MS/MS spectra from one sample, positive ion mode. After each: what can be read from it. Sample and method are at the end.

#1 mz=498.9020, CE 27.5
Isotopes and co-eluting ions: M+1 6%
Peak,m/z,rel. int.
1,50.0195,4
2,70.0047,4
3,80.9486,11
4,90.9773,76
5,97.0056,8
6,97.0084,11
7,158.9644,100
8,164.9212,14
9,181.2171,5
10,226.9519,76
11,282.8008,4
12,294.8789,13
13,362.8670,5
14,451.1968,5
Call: Reads as inorganic or metal-containing ion. Elutes at 191 s.

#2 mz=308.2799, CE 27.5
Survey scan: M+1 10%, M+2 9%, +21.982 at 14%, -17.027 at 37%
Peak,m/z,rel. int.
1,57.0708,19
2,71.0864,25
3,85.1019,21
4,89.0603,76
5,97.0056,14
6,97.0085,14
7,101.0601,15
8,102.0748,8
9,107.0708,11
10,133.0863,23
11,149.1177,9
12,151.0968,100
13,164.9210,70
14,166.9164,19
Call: Fragment formulas: 151.0968 C6H15O4+, 85.1019 C6H13+, 71.0864 C5H11+, 57.0708 C4H9+. C16H38NO4+; most likely C16H34O4 as [M+NH4]+. No structure assigned. Class: Organooxygen compounds. Elutes at 191 s.
Ranked candidates for C16H34O4 [M+NH4]+: 2-[2-(2-decoxyethoxy)ethoxy]ethanol, CCCCCCCCCCOCCOCCOCCO: 0.22; 2-[2-(2-decan-2-yloxyethoxy)ethoxy]ethanol, CCCCCCCCC(C)OCCOCCOCCO: 0.16; 2-[2-[2-(3-methylnonoxy)ethoxy]ethoxy]ethanol, CCCCCCC(C)CCOCCOCCOCCO: 0.03; 2-[2-(2-decan-3-yloxyethoxy)ethoxy]ethanol, CCCCCCCC(CC)OCCOCCOCCO: 0.03; other: 0.56

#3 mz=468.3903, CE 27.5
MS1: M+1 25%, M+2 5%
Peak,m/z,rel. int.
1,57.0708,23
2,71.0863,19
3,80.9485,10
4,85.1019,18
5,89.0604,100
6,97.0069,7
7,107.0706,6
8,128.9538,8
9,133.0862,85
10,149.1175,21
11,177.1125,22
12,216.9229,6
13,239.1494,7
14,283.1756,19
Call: Peaks explained: 149.1175 C7H17O3+, 57.0708 C4H9+. [M+NH4]+ of C24H50O7; a weak lead is Hexaethylene glycol monododecyl ether, CCCCCCCCCCCCOCCOCCOCCOCCOCCOCCO or something close to it. Elutes at 191 s.
Ranked candidates for C24H50O7 [M+NH4]+: Hexaethylene glycol monododecyl ether, CCCCCCCCCCCCOCCOCCOCCOCCOCCOCCO: 0.41; CCCCCCCCCCC(C)OCCOCCOCCOCCOCCOCCO (in silico): 0.03; other: 0.56

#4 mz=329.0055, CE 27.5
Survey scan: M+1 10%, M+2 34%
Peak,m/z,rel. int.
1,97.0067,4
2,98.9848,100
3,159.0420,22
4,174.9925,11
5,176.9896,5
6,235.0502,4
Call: Tentative composition C9H19Cl3O4P+. What was isolated is the M+2 isotope of that ion. Elutes at 192 s.

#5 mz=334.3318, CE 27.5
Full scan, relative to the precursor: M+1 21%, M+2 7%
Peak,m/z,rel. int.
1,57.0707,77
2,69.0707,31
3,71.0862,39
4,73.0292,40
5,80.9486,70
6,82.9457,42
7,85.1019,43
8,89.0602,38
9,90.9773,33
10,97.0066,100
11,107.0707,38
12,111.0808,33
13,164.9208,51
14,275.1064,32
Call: Low-mass fragments fit 111.0808 C7H11O+, 107.0707 C4H11O3+, 89.0602 C4H9O2+. Commonly read as 89.0602 (polyethylene glycol unit), though other structures fit. Elutes at 192 s.

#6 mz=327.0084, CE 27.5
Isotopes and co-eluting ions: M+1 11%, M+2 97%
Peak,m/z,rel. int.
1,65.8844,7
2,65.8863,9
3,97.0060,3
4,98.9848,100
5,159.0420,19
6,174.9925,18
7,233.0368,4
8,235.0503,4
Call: Tentative composition C9H19Cl3O4P+. Elutes at 192 s.

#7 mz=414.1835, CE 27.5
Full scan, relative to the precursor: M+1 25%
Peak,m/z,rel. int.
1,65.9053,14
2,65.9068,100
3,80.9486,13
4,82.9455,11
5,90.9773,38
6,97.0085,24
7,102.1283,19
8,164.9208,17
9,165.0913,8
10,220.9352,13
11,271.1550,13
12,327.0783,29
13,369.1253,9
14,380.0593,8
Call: Low-mass fragments fit 102.1283 C6H16N+. Elutes at 192 s.

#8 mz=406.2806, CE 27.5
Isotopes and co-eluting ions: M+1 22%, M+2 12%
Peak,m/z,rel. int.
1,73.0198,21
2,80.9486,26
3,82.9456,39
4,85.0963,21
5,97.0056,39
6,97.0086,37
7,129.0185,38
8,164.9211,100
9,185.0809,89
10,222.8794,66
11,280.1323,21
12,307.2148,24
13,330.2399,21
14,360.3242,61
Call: Tentative composition C20H40NO7+. The call may need more than this one scan. Some main peaks are unassigned, so the spectrum may be mixed. Elutes at 192 s.

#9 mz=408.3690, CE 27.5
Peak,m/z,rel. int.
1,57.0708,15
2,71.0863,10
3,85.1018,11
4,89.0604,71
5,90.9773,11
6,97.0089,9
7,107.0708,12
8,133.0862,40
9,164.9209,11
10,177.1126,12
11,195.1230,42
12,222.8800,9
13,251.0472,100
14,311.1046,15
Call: Fragment formulas: 195.1230 C8H19O5+, 57.0708 C4H9+. Tentative composition C22H50NO5+. The spectrum may be mixed. Elutes at 193 s.
Ranked candidates for C22H46O5 [M+NH4]+: 2-[2-[2-(2-tetradecoxyethoxy)ethoxy]ethoxy]ethanol, CCCCCCCCCCCCCCOCCOCCOCCOCCO: 0.39; CCCCCCCCCCCCC(C)OCCOCCOCCOCCO (in silico): 0.03; other: 0.58

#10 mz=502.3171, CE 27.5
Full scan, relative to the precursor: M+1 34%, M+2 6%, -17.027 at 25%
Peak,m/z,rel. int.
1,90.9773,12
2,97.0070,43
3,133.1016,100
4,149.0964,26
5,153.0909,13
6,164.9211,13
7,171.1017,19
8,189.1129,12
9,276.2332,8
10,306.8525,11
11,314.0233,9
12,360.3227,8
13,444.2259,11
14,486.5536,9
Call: Fragments: 171.1017 C9H15O3+, 153.0909 C9H13O2+, 149.0964 C10H13O+, 133.1016 C10H13+. Tentatively CCCc1ccc(C2OC(C(O)CO)C3OC(c4ccc(CCC)cc4)OC(CCC)C3O2)cc1 (C29H40O6, [M+NH4]+). Elutes at 193 s.
Ranked candidates for C29H40O6 [M+NH4]+: CCCc1ccc(C2OC(C(O)CO)C3OC(c4ccc(CCC)cc4)OC(CCC)C3O2)cc1: 0.64; other: 0.36

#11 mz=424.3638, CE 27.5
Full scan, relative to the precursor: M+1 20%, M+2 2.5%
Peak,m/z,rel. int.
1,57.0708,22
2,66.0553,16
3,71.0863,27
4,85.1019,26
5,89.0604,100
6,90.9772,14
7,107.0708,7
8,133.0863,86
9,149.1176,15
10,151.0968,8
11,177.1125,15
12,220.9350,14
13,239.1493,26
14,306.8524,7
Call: [M+NH4]+ of C22H46O6; a weak lead is Laureth-5, CCCCCCCCCCCCOCCOCCOCCOCCOCCO or something close to it. Class: Organooxygen compounds. Elutes at 194 s.
Ranked candidates for C22H46O6 [M+NH4]+: Laureth-5, CCCCCCCCCCCCOCCOCCOCCOCCOCCO: 0.67; CCCCCC(C)CCCCCOCCOCCOCCOCCOCCO: 0.07; CCCCCCCCC(C)CCOCCOCCOCCOCCOCCO: 0.06; CCCCCCC(C)CCCCOCCOCCOCCOCCOCCO: 0.03; other: 0.17

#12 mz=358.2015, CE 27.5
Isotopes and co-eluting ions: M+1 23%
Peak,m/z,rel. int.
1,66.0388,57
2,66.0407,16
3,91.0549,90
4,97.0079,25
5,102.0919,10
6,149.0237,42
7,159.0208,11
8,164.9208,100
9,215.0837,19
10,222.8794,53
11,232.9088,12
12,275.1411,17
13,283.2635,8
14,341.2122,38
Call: Tentative composition C21H28NO4+. The call may need more than this one scan. Some main peaks are unassigned, so the spectrum may be mixed. Elutes at 194 s.

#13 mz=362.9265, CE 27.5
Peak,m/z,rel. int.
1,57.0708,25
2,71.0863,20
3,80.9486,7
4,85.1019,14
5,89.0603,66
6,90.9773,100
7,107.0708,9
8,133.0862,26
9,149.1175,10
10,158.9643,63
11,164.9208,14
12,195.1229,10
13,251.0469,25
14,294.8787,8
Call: Probably not a sample metabolite as such: salt cluster ion, C5H5O10Na6+. The spectrum may be mixed. Elutes at 195 s.

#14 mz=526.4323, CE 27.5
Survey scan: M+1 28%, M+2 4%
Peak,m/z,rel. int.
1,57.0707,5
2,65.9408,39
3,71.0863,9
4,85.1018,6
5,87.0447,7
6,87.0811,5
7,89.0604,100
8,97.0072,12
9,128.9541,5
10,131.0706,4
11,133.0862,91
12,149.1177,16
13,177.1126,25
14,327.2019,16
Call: C27H60NO8+; most likely C27H56O8 as [M+NH4]+. No structure assigned. Class: Organooxygen compounds. Elutes at 195 s.
Ranked candidates for C27H56O8 [M+NH4]+: CCCCCCCCCCCCCOCCOCCOCCOCCOCCOCCOCCO: 0.27; CC(C)CCCCCCCCCCOCCOCCOCCOCCOCCOCCOCCO: 0.07; CCCCCCCCCCCC(C)OCCOCCOCCOCCOCCOCCOCCO (in silico): 0.04; other: 0.62

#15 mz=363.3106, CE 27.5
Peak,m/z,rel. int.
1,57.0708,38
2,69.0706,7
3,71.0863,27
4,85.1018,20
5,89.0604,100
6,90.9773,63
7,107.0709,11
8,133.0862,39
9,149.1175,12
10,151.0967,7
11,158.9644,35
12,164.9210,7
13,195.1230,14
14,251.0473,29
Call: [M+H]+ of C20H42O5; a weak lead is 3,6,9,12-Tetraoxatetracosan-1-ol, CCCCCCCCCCCCOCCOCCOCCOCCO or something close to it. The spectrum may be mixed. Elutes at 196 s.
Ranked candidates for C20H42O5 [M+H]+: 3,6,9,12-Tetraoxatetracosan-1-ol, CCCCCCCCCCCCOCCOCCOCCOCCO: 0.58; 2-[2-[2-[2-(3-methylundecoxy)ethoxy]ethoxy]ethoxy]ethanol, CCCCCCCCC(C)CCOCCOCCOCCOCCO: 0.04; 2-[2-[2-[2-(5-methylundecoxy)ethoxy]ethoxy]ethoxy]ethanol, CCCCCCC(C)CCCCOCCOCCOCCOCCO: 0.03; other: 0.35

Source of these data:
Organism or sample type: Homo sapiens
Instrument: Thermo Q Exactive Orbitrap
Preparation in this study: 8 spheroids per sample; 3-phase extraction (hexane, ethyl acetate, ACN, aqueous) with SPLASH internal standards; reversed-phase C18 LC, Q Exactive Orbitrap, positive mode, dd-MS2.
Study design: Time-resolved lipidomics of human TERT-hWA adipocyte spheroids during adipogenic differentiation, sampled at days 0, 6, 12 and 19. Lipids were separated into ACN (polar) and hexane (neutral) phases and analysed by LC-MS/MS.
Sample metadata: material: Adipocyte spheroids; strain: TERT-hWA; treatment: adipogenic differentiation cocktail; extract: ACN phase; method: ACN phase; reversed phase C18; positive mode; time: day 6
Title: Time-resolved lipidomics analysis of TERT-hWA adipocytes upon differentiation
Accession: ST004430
